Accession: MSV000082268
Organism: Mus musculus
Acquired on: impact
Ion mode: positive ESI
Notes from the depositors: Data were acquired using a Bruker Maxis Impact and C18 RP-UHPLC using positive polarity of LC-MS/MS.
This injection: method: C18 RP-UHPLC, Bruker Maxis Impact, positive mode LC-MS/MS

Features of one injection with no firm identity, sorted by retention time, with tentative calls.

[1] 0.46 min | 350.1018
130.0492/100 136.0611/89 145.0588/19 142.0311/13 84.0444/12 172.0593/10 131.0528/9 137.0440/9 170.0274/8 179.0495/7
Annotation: Small ions: 130.0492 C5H8NO3+, 84.0444 C4H6NO+. No confident formula. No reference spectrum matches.

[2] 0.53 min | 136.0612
119.0349/100[C5H3N4+] 136.0607/52[precursor] 92.0228/26 110.0365/10 94.0388/7[C4H4N3+] 120.0384/6
Annotation: The ion is C5H6N5+. A better scan would help confirm this.

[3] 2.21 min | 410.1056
130.0493/100[C5H8NO3+] 191.0492/16 88.0214/12[C3H6NS+] 172.0600/11[C7H10NO4+] 84.0440/7[C4H6NO+] 174.0191/7 259.0756/6
Annotation: Best ion formula, uncertain: C14H24N3O7S2+. Class: Carboxylic acids and derivatives.
Chance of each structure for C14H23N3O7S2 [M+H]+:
  CSCSCC(NC(=O)CCC(NC(C)=O)C(=O)O)C(=O)NCC(=O)O (in silico): 12%
  other: 88%

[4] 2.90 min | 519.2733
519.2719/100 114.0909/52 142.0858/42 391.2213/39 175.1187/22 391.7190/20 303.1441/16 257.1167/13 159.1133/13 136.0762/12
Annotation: Small ions: 142.0858 C7H12NO2+. No confident formula. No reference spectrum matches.

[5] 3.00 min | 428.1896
248.1244/100[C12H19NNaO3+] 428.1892/23[precursor] 249.1261/11 250.1414/11[C12H21NNaO3+] 203.0562/10[C11H9NO3+•] 184.0737/10 282.1021/9 109.0996/9 136.0635/7 110.0734/7
Annotation: Likely formula C18H31NO9 ([M+Na]+, ion C18H31NNaO9+).

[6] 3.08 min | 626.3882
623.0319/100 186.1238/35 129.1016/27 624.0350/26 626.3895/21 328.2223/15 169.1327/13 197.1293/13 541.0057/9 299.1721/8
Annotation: Likely formula C29H51N7O8 ([M+H]+, ion C29H52N7O8+). Much of the strong signal is not assigned to this ion.

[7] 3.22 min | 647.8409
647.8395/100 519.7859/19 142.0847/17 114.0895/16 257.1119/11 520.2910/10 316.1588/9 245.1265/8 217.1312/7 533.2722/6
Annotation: No confident formula. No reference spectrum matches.

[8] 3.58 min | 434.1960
159.0828/100[C8H15OS+] 287.1394/33[C16H19N2O3+] 202.1254/26[C10H20NOS+] 162.0218/23[C5H8NO3S+] 179.0487/23 144.0118/10[C5H6NO2S+] 359.1653/8 288.1447/8 76.0216/7[C2H6NS+] 109.0987/7
Annotation: Likely formula C18H31N3O7S ([M+H]+, ion C18H32N3O7S+). Class: Carboxylic acids and derivatives. A better scan would help confirm this.
Chance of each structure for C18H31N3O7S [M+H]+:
  CCCCCC(=O)CCSCC(NC(=O)CCC(N)C(=O)O)C(=O)NCC(=O)O (in silico): 19%
  other: 81%
